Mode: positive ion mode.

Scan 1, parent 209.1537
VERY STRONG (60-100%): m/z 84.960 / 99.045 [C5H7O2+] / 153.091 [C9H13O2+]
STRONG (25-60%): m/z 93.070 [C7H9+] / 99.081 [C6H11O+] / 127.076 [C7H11O2+] / 133.101 [C10H13+] / 143.997
MEDIUM (5-25%): m/z 81.070 [C6H9+] / 83.050 [C5H7O+] / 85.964 / 102.971 / 109.102 [C8H13+] / 111.081 [C7H11O+] / 120.981 / 145.000 / 151.112 [C10H15O+] / 191.105
Assignment: C13H21O2+; most likely C13H20O2 as [M+H]+. No structure assigned. Estimated probability 0.78. RT 6.2 min.

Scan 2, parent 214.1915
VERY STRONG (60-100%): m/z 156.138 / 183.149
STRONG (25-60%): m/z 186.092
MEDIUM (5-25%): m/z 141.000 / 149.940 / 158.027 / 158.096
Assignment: Losses from the precursor: CH5N to 183.149. Fragments with one fitting formula: 156.138 C9H18NO+. RT 5.8 min.

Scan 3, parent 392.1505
VERY STRONG (60-100%): m/z 392.150 [precursor]
STRONG (25-60%): m/z 332.130 [C16H23NNaO3S+]
MEDIUM (5-25%): m/z 84.045 [C4H6NO+] / 127.076 [C7H11O2+] / 128.053 [C6H10NS+] / 149.024 [C8H5O3+] / 239.072 [C10H16NaO3S+] / 302.138 [C15H21NNaO4+]
WEAK (0-5%): m/z 81.071 [C6H9+] / 90.977 / 111.027 [C6H7S+] / 150.027 / 159.161 / 312.161
Assignment: C18H27NNaO5S+; most likely C18H27NO5S as [M+Na]+. No structure assigned. This ion alone may not settle the call. Estimated probability 0.78. RT 6.3 min.

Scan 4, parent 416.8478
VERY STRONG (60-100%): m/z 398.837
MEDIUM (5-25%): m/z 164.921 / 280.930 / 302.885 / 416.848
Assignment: Likely inorganic or metal-containing ion. Estimated probability 0.80. RT 0.7 min.

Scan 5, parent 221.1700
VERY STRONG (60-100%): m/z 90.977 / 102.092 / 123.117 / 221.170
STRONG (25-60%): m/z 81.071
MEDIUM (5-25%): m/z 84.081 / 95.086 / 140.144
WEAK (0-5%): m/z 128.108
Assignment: Fragments with one fitting formula: 102.092 C5H12NO+. RT 2.9 min.

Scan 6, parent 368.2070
VERY STRONG (60-100%): m/z 308.185 [C17H26NO4+] / 368.207 [precursor]
STRONG (25-60%): m/z 102.055 [C4H8NO2+]
MEDIUM (5-25%): m/z 94.066 [C6H8N+] / 95.086 [C7H11+] / 155.107 [C9H15O2+] / 216.138 [C14H18NO+] / 248.165 [C15H22NO2+]
WEAK (0-5%): m/z 160.112 [C11H14N+] / 180.103 [C10H14NO2+]
Assignment: C19H30NO6+; most likely C19H29NO6 as [M+H]+. No structure assigned. Estimated probability 0.88. RT 5.8 min.

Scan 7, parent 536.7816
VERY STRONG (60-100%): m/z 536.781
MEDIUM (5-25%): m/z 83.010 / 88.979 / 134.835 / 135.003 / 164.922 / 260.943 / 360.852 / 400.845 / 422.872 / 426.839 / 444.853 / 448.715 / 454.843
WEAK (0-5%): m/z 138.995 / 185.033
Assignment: Likely inorganic or metal-containing ion. Estimated probability 0.80. RT 0.7 min.

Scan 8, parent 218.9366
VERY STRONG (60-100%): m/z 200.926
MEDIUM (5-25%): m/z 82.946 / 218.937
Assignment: Likely inorganic or metal-containing ion. This scan alone may not settle the call. Estimated probability 0.78. RT 0.7 min.

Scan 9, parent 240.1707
VERY STRONG (60-100%): m/z 158.129 [C7H16N3O+]
STRONG (25-60%): m/z 83.050 [C5H7O+]
MEDIUM (5-25%): m/z 142.098 [C6H12N3O+] / 240.171 [precursor]
Assignment: C12H22N3O2+; most likely C12H21N3O2 as [M+H]+. No structure assigned. Estimated probability 0.87. RT 6.1 min.

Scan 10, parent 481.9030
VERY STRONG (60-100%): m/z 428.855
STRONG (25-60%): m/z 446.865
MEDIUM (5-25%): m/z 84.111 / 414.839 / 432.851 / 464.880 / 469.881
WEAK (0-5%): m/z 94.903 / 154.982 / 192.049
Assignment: Likely inorganic or metal-containing ion. Estimated probability 0.80. RT 0.9 min.

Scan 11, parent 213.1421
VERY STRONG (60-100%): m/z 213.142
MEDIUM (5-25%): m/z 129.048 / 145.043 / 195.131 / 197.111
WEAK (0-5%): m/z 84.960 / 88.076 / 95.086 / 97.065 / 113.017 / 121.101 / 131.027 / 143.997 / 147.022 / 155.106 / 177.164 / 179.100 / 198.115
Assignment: Losses from the precursor: H2O to 195.131. Fragments with one fitting formula: 121.101 C9H13+, 95.086 C7H11+. RT 5.9 min.

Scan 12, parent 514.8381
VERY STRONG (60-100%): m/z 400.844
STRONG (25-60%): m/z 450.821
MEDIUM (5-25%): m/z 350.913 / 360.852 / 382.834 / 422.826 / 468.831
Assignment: Likely inorganic or metal-containing ion. Estimated probability 0.80. RT 0.7 min.

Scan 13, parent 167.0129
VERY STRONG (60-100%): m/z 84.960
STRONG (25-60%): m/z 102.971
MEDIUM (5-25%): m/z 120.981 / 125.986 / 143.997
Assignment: Likely inorganic or metal-containing ion. Estimated probability 0.80. RT 5.6 min.

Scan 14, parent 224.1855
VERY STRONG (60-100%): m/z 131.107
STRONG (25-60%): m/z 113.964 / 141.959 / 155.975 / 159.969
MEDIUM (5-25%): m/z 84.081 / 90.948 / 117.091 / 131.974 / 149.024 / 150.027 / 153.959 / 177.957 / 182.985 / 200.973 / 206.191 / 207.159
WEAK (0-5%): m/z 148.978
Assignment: C10H26NO4+; most likely C10H22O4 as [M+NH4]+. No structure assigned. Some main peaks are unassigned, so the spectrum may be mixed. RT 4.6 min.

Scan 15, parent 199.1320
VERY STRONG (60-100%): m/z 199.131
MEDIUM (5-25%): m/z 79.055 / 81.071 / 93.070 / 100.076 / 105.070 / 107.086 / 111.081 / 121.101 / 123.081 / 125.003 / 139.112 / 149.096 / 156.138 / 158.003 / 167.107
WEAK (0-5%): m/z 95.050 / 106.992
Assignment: Losses from the precursor: CH4O to 167.107, C2H4O2 to 139.112. Fragments with one fitting formula: 139.112 C9H15O+, 123.081 C8H11O+, 121.101 C9H13+, 111.081 C7H11O+, 107.086 C8H11+, 95.050 C6H7O+, 93.070 C7H9+, 81.071 C6H9+, 79.055 C6H7+. RT 5.4 min.

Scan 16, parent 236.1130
VERY STRONG (60-100%): m/z 159.065 [C7H11O4+]
MEDIUM (5-25%): m/z 113.060 [C6H9O2+] / 117.055 [C5H9O3+] / 219.123
Assignment: Tentatively triacetin, CC(=O)OCC(COC(C)=O)OC(C)=O (C9H14O6, [M+NH4]+). Estimated probability 0.60. RT 4.0 min.
Chance of each structure for C9H14O6 [M+NH4]+: triacetin, CC(=O)OCC(COC(C)=O)OC(C)=O: 60%; not listed: 40%

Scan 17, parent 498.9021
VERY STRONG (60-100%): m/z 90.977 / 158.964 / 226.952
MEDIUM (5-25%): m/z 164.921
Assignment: Probably not a sample metabolite as such: salt cluster ion, C7H3O10F6Na6+. Estimated probability 0.96. RT 0.8 min.

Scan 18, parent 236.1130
VERY STRONG (60-100%): m/z 159.065 [C7H11O4+]
MEDIUM (5-25%): m/z 204.139
Assignment: [M+NH4]+ of C9H14O6; a weak lead is triacetin, CC(=O)OCC(COC(C)=O)OC(C)=O or something close to it. Estimated probability 0.62. RT 5.1 min.
Chance of each structure for C9H14O6 [M+NH4]+: triacetin, CC(=O)OCC(COC(C)=O)OC(C)=O: 48%; not listed: 52%

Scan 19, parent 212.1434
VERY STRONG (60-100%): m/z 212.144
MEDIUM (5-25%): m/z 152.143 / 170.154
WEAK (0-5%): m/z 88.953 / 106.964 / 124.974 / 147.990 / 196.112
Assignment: No confident match or formula. RT 5.5 min.

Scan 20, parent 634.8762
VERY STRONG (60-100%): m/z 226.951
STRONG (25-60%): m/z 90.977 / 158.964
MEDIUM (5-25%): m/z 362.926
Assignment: Likely inorganic or metal-containing ion. Estimated probability 0.80. RT 0.6 min.

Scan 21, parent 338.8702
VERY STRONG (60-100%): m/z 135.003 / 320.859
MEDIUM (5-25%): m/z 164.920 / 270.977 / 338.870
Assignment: Likely inorganic or metal-containing ion. Estimated probability 0.80. RT 0.7 min.

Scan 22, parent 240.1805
VERY STRONG (60-100%): m/z 195.123 [C8H19O5+]
STRONG (25-60%): m/z 89.060 [C4H9O2+]
MEDIUM (5-25%): m/z 133.086
WEAK (0-5%): m/z 107.070 [C4H11O3+] / 151.097 [C6H15O4+] / 177.112 [C8H17O4+]
Assignment: [M+NH4]+ of C10H22O5, probably 3,6,9,12-Tetraoxatetradecan-1-ol, CCOCCOCCOCCOCCO. Estimated probability 0.73. RT 1.2 min.
Chance of each structure for C10H22O5 [M+NH4]+: 3,6,9,12-Tetraoxatetradecan-1-ol, CCOCCOCCOCCOCCO: 73%; not listed: 27%

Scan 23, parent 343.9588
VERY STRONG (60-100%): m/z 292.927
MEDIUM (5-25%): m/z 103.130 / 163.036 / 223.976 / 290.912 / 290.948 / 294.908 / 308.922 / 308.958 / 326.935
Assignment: Likely inorganic or metal-containing ion. Estimated probability 0.65. RT 0.9 min.

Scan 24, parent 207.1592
VERY STRONG (60-100%): m/z 131.107 [C7H15O2+]
MEDIUM (5-25%): m/z 149.096
WEAK (0-5%): m/z 82.996 / 117.091 [C6H13O2+]
Assignment: C10H23O4+; most likely C10H22O4 as [M+H]+. No structure assigned. Estimated probability 0.83. RT 4.6 min.

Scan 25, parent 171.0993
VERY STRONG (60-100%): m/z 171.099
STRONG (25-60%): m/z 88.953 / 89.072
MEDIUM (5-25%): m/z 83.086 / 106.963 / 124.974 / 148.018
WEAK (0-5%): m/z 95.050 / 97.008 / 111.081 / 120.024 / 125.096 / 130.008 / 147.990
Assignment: Tentative composition C7H16NaO3+. This ion alone may not settle the call. RT 3.1 min.

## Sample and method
Source given for the study: environmental samples
Mass spectrometer: Q Exactive
Setting: surface seawater, pier
Method: acidic mobile phase
Material: seawater dissolved organic matter
Project: 2D-DOM I
